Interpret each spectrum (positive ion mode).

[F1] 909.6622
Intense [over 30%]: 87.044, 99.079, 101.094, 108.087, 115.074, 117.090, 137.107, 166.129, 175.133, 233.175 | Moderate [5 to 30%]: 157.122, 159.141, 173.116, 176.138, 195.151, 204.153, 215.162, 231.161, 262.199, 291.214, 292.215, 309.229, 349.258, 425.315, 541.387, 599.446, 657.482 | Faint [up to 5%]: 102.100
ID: Small ions: 157.122 C9H17O2+, 137.107 C8H13N2+, 117.090 C6H13O2+, 87.044 C4H7O2+. RT 9.5 min.

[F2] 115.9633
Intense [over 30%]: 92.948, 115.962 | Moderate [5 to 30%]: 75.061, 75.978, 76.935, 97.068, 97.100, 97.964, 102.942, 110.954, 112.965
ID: Likely inorganic or metal-containing ion. A better scan would help confirm this. RT 9.4 min.

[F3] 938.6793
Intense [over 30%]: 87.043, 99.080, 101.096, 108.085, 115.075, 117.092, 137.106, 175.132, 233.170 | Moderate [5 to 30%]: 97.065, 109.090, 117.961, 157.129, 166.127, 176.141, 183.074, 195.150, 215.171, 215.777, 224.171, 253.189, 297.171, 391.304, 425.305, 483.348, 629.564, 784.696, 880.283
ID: Small ions: 115.075 C6H11O2+, 101.096 C6H13O+, 99.080 C6H11O+, 97.065 C6H9O+. RT 9.8 min.

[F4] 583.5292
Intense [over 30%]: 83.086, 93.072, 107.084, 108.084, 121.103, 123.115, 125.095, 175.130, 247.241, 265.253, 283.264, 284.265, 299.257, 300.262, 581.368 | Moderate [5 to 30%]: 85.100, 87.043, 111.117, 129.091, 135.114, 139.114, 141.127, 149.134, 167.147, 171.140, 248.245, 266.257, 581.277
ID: Tentative composition C36H71O5+. RT 9.5 min.

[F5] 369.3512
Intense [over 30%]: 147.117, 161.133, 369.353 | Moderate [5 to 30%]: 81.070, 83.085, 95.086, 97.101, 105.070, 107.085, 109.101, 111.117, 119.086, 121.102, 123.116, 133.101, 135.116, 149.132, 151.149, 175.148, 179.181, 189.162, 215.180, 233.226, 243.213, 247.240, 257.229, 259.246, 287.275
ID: Tentatively 5-beta-cholestan-3-beta,6-beta-diol, CC(C)CCCC(C)C1CCC2C3CC(O)C4CC(O)CCC4(C)C3CCC12C or a related isomer (C27H48O2, [M+H-2H2O]+). RT 9.5 min.
Annotated peaks: 369.353 precursor | 233.226 C17H29+ | 215.180 C16H23+ | 175.148 C13H19+ | 161.133 C12H17+ | 149.132 C11H17+ | 147.117 C11H15+ | 135.116 C10H15+ | 133.101 C10H13+ | 123.116 C9H15+ | 121.102 C9H13+ | 119.086 C9H11+ | 111.117 C8H15+ | 109.101 C8H13+ | 107.085 C8H11+ | 105.070 C8H9+ | 97.101 C7H13+ | 95.086 C7H11+ | 83.085 C6H11+ | 81.070 C6H9+
Candidates, with the chance of each: Cholesterol, CC(C)CCCC(C)C1CCC2C3CC=C4CC(O)CCC4(C)C3CCC12C as [M+H-H2O]+ 0.30 | 5-beta-cholestan-3-beta,6-beta-diol, CC(C)CCCC(C)C1CCC2C3CC(O)C4CC(O)CCC4(C)C3CCC12C as [M+H-2H2O]+ 0.05 | not listed 0.65

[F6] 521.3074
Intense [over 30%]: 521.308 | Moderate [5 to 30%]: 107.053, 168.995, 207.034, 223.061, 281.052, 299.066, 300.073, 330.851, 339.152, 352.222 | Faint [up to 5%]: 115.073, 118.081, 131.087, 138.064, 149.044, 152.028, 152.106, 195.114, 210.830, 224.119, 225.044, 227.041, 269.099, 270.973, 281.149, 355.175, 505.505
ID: Likely siloxane background ion. A better scan would help confirm this. RT 9.6 min.

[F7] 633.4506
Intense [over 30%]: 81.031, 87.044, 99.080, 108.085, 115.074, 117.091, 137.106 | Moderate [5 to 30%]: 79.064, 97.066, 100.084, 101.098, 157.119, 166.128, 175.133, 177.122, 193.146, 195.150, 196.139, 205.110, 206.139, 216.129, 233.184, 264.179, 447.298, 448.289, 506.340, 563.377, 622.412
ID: Small ions: 117.091 C6H13O2+, 99.080 C6H11O+, 87.044 C4H7O2+. RT 9.8 min.

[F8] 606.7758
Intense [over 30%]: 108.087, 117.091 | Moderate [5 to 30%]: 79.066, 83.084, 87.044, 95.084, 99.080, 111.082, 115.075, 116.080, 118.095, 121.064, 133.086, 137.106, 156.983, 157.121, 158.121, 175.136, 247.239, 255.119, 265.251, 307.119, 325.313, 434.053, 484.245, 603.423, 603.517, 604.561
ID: Small ions: 133.086 C6H13O3+, 117.091 C6H13O2+, 115.075 C6H11O2+, 87.044 C4H7O2+. RT 9.5 min.

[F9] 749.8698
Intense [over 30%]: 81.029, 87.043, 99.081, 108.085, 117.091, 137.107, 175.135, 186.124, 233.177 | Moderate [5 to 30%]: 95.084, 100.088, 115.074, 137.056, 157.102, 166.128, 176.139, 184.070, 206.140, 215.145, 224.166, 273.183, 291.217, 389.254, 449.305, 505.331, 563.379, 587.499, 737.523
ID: Small ions: 137.107 C8H13N2+, 117.091 C6H13O2+, 99.081 C6H11O+. RT 9.3 min.

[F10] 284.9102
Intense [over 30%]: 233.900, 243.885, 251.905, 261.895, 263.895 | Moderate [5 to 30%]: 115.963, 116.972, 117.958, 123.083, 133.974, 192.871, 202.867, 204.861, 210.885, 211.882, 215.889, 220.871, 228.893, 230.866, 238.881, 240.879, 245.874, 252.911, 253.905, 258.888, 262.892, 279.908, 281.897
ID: Likely inorganic or metal-containing ion. RT 9.2 min.

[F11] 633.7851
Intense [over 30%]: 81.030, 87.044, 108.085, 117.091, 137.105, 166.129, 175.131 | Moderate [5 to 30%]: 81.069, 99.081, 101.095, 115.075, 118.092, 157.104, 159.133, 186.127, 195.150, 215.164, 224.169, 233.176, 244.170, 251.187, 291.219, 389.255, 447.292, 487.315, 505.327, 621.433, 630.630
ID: Small ions: 117.091 C6H13O2+, 115.075 C6H11O2+, 99.081 C6H11O+, 87.044 C4H7O2+, 81.069 C6H9+. RT 9.8 min.

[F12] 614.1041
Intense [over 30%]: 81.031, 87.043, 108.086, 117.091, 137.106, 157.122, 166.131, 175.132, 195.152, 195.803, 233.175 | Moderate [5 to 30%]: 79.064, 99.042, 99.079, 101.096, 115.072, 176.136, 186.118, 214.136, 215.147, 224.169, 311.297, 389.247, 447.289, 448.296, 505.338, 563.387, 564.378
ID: Small ions: 157.122 C9H17O2+, 117.091 C6H13O2+, 101.096 C6H13O+. RT 9.6 min.

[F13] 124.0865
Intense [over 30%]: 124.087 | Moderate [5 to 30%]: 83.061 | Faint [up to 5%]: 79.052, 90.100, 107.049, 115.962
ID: Composition C6H10N3+; not identified further. A better scan would help confirm this. RT 9.8 min.

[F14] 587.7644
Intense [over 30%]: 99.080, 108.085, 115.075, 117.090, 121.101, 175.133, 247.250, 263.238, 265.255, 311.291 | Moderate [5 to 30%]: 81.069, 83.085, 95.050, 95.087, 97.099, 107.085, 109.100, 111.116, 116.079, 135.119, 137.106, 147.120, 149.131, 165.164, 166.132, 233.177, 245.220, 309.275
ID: Small ions: 165.164 C12H21+, 121.101 C9H13+, 115.075 C6H11O2+, 111.116 C8H15+, 99.080 C6H11O+. RT 9.4 min.

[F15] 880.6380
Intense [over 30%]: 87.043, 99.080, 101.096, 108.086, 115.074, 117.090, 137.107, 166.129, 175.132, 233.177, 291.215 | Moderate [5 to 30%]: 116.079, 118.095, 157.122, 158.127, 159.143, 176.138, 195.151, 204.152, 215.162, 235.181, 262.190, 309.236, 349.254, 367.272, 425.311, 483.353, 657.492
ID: Small ions: 157.122 C9H17O2+, 137.107 C8H13N2+, 101.096 C6H13O+, 99.080 C6H11O+. RT 9.4 min.

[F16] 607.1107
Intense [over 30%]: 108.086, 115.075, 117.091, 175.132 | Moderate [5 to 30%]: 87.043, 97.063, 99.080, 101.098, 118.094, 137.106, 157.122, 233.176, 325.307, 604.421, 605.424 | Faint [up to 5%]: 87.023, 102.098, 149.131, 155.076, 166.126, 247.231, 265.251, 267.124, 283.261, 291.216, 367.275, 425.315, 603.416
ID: Small ions: 157.122 C9H17O2+, 117.091 C6H13O2+, 115.075 C6H11O2+, 99.080 C6H11O+. RT 9.6 min.

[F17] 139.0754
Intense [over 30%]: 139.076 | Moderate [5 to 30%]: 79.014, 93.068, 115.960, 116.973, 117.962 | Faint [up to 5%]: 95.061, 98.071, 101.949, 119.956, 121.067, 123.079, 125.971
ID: Likely formula C8H10O2 ([M+H]+, ion C8H11O2+). RT 9.4 min.

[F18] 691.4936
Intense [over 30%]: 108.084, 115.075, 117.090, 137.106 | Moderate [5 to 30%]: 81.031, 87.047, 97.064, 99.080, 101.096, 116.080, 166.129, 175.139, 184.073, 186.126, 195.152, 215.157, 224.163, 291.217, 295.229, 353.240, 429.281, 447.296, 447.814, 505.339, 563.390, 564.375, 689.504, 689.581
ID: Small ions: 115.075 C6H11O2+, 101.096 C6H13O+, 99.080 C6H11O+, 97.064 C6H9O+. RT 9.3 min.

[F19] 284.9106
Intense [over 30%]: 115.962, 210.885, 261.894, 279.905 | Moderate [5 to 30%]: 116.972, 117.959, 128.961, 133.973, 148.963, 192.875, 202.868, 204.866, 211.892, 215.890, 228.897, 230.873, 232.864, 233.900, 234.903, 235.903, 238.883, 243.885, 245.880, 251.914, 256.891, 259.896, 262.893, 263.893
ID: Likely inorganic or metal-containing ion. RT 9.7 min.

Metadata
Organism: Homo sapiens
Mass spectrometer: maXis
Sample metadata: material: stool; extract: ethanol extraction; recent antibiotic use: <1 month
Dataset: CMI - UVA Fecal Metabolomics 10.11.2018
